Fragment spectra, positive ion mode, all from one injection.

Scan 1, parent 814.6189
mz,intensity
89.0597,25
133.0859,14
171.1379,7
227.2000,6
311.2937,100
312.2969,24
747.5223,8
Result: Small ions: 171.1379 C10H19O2+, 89.0597 C4H9O2+. RT = 509 s

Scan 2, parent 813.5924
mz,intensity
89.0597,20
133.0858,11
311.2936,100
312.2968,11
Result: [M+H]+ of C42H84O14; a weak lead is CCCCCCCCCCCCCCCCCC(=O)OCCOCCOCCOCCOCCOCCOCCOCCOCCOCCOCCOCCO or something close to it. Class: Fatty Acyls. Estimated probability 0.68. RT = 507 s.
Annotated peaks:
311.2936 = C20H39O2+
89.0597 = C4H9O2+
Ranked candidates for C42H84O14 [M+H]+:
CCCCCCCCCCCCCCCCCC(=O)OCCOCCOCCOCCOCCOCCOCCOCCOCCOCCOCCOCCO (68%)
something else (32%)

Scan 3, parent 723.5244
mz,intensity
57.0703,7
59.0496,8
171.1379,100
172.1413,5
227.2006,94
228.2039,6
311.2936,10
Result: [M+H]+ of C38H74O12; a weak lead is CCCCCCCCCCCC(=O)OCCOCCOCCOCCOCCOCCOCCOCCOCCOC(=O)CCCCCCC or something close to it. Estimated probability 0.65. RT = 511 s.
Annotated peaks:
311.2936 = C20H39O2+
227.2006 = C14H27O2+
171.1379 = C10H19O2+
59.0496 = C3H7O+
57.0703 = C4H9+
Ranked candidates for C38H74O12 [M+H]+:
CCCCCCCCCCCC(=O)OCCOCCOCCOCCOCCOCCOCCOCCOCCOC(=O)CCCCCCC (65%)
something else (35%)

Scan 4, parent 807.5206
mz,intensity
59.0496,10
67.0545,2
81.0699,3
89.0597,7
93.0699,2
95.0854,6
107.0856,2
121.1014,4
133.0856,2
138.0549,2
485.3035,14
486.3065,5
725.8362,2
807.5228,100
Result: Small ions: 138.0549 C7H8NO2+, 121.1014 C9H13+, 107.0856 C8H11+, 95.0854 C7H11+, 93.0699 C7H9+, 89.0597 C4H9O2+, 81.0699 C6H9+, 67.0545 C5H7+, 59.0496 C3H7O+. RT = 508 s

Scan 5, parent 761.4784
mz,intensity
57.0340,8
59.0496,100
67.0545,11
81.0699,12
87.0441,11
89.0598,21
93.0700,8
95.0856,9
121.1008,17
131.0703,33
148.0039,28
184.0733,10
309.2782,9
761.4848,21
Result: Small ions: 131.0703 C6H11O3+, 121.1008 C9H13+, 95.0856 C7H11+, 93.0700 C7H9+, 89.0598 C4H9O2+, 87.0441 C4H7O2+, 81.0699 C6H9+, 67.0545 C5H7+, 59.0496 C3H7O+, 57.0340 C3H5O+. RT = 513 s

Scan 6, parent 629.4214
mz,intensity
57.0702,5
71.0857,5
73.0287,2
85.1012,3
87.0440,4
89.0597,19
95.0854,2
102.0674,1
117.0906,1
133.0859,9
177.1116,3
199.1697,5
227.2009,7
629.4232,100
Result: [M+Na]+ of C32H62O10; a weak lead is CCCCCCCCCCCCCCCCCC(=O)OCCOCCOCCOCCOCCOCCOCC(=O)O or something close to it. A better scan would help confirm this. Estimated probability 0.66. RT = 512 s.
Annotated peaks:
629.4232 = C32H62NaO10+ precursor
227.2009 = C14H27O2+
199.1697 = C12H23O2+
177.1116 = C8H17O4+
117.0906 = C6H13O2+
95.0854 = C7H11+
89.0597 = C4H9O2+
87.0440 = C4H7O2+
85.1012 = C6H13+
73.0287 = C3H5O2+
71.0857 = C5H11+
57.0702 = C4H9+
Ranked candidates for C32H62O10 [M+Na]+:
CCCCCCCCCCCCCCCCCC(=O)OCCOCCOCCOCCOCCOCCOCC(=O)O (66%)
something else (34%)

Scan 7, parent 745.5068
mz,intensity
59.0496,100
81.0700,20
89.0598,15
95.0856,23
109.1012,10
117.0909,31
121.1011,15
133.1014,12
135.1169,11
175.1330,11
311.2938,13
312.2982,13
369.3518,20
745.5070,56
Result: Likely formula C38H74O12 ([M+Na]+, ion C38H74NaO12+). Another ion of the same compound would help confirm this. Estimated probability 0.84. RT = 516 s.
Annotated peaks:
745.5070 = C38H74NaO12+ precursor
369.3518 = C27H45+
311.2938 = C20H39O2+
175.1330 = C9H19O3+
135.1169 = C10H15+
121.1011 = C9H13+
117.0909 = C6H13O2+
109.1012 = C8H13+
95.0856 = C7H11+
89.0598 = C4H9O2+
81.0700 = C6H9+
59.0496 = C3H7O+

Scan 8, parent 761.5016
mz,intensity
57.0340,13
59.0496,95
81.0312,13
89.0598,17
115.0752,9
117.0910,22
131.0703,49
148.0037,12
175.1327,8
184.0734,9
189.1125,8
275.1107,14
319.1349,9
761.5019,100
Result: [M+Na]+ of C38H74O13; a weak lead is CCCCCCCCCCCCCCCCCC(=O)OCCOCCOCCOCCOCCOCCOCCOCCOCCOCC(=O)O or something close to it. A better scan would help confirm this. Estimated probability 0.68. RT = 508 s.
Annotated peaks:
761.5019 = C38H74NaO13+ precursor
319.1349 = C12H24NaO8+
275.1107 = C10H20NaO7+
189.1125 = C9H17O4+
184.0734 = C9H12O4+•
175.1327 = C9H19O3+
131.0703 = C6H11O3+
117.0910 = C6H13O2+
115.0752 = C6H11O2+
89.0598 = C4H9O2+
81.0312 = C3H6NaO+
59.0496 = C3H7O+
57.0340 = C3H5O+
Ranked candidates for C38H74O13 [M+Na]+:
CCCCCCCCCCCCCCCCCC(=O)OCCOCCOCCOCCOCCOCCOCCOCCOCCOCC(=O)O (68%)
something else (32%)

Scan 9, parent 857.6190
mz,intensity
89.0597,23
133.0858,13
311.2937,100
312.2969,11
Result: Best ion formula, uncertain: C44H89O15+. Estimated probability 0.73. RT = 506 s.
Annotated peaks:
311.2937 = C20H39O2+
89.0597 = C4H9O2+

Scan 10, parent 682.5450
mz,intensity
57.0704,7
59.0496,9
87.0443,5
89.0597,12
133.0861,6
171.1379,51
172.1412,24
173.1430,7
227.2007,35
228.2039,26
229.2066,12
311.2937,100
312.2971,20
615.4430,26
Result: Best ion formula, uncertain: C36H76NO10+. A better scan would help confirm this. Estimated probability 0.70. RT = 515 s.
Annotated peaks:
311.2937 = C20H39O2+
227.2007 = C14H27O2+
171.1379 = C10H19O2+
87.0443 = C4H7O2+
59.0496 = C3H7O+
57.0704 = C4H9+
Ranked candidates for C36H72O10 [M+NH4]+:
CCCCCCCCC=CCCCCCCCCOCCOCCOCCOCCOCCOCCOCCOCCOCCO (37%)
something else (63%)

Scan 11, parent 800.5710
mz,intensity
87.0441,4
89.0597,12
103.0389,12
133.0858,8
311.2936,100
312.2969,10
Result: Likely CCCCCCCCCCCCCCCCCC(=O)OCCOCCOCCOCCOCCOCCOCCOCCOCCOCCOCC(=O)O or a close isomer (C40H78O14, [M+NH4]+). Estimated probability 0.74. RT = 506 s.
Annotated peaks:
311.2936 = C20H39O2+
103.0389 = C4H7O3+
89.0597 = C4H9O2+
87.0441 = C4H7O2+
Ranked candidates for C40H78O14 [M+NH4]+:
CCCCCCCCCCCCCCCCCC(=O)OCCOCCOCCOCCOCCOCCOCCOCCOCCOCCOCC(=O)O (74%)
something else (26%)

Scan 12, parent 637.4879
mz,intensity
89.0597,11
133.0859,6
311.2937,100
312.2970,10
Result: [M+H]+ of C34H68O10; a weak lead is CCCCCCCCCCCCCCCCCC(=O)OCCOCCOCCOCCOCCOCCOCCOCCO or something close to it. Class: Fatty Acyls. Estimated probability 0.64. RT = 513 s.
Annotated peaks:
311.2937 = C20H39O2+
Ranked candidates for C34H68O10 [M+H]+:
CCCCCCCCCCCCCCCCCC(=O)OCCOCCOCCOCCOCCOCCOCCOCCO (64%)
something else (36%)

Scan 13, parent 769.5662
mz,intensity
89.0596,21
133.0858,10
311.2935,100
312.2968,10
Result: [M+H]+ of C40H80O13; a weak lead is CCCCCCCCCCCCCCCCCC(=O)OCCOCCOCCOCCOCCOCCOCCOCCOCCOCCOCCO or something close to it. Estimated probability 0.67. RT = 508 s.
Annotated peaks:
311.2935 = C20H39O2+
89.0596 = C4H9O2+
Ranked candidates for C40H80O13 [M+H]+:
CCCCCCCCCCCCCCCCCC(=O)OCCOCCOCCOCCOCCOCCOCCOCCOCCOCCOCCO (67%)
something else (33%)

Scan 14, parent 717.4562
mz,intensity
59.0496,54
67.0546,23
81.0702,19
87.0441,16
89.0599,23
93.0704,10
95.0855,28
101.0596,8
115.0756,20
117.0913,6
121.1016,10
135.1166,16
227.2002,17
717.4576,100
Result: Candidate ion formulas, none certain: C41H65O10+ (score 0.73, explains 97%). If right, neutral C41H64O10, [M+H]+. Under C41H65O10+: peaks explained: 227.2002 C14H27O2+, 135.1166 C10H15+, 121.1016 C9H13+, 117.0913 C6H13O2+, 115.0756 C6H11O2+, 101.0596 C5H9O2+, 95.0855 C7H11+, 93.0704 C7H9+, 87.0441 C4H7O2+, 81.0702 C6H9+, 67.0546 C5H7+, 59.0496 C3H7O+. RT = 515 s

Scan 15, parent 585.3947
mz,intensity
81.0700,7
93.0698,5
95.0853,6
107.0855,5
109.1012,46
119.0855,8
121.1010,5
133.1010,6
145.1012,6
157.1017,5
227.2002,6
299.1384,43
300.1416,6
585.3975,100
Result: [M+Na]+ of C30H58O9; a weak lead is CCCCCCCCCCCCCCCCCC(=O)OCCOCCOCCOCCOCCOCC(=O)O or something close to it. A better scan would help confirm this. Estimated probability 0.55. RT = 514 s.
Annotated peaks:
585.3975 = C30H58NaO9+ precursor
227.2002 = C14H27O2+
157.1017 = C12H13+
145.1012 = C11H13+
121.1010 = C9H13+
119.0855 = C9H11+
109.1012 = C8H13+
107.0855 = C8H11+
95.0853 = C7H11+
93.0698 = C7H9+
81.0700 = C6H9+
Ranked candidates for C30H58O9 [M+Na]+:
CCCCCCCCCCCCCCCCCC(=O)OCCOCCOCCOCCOCCOCC(=O)O (55%)
something else (45%)

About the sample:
Species: Homo sapiens
MS platform: Q Exactive
Study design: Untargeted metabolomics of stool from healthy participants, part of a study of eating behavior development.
Extract: ethanol-water (9:1)
Method: C18 RP-UHPLC, Q Exactive, positive mode
Material: stool
Clinical group: healthy
Dataset: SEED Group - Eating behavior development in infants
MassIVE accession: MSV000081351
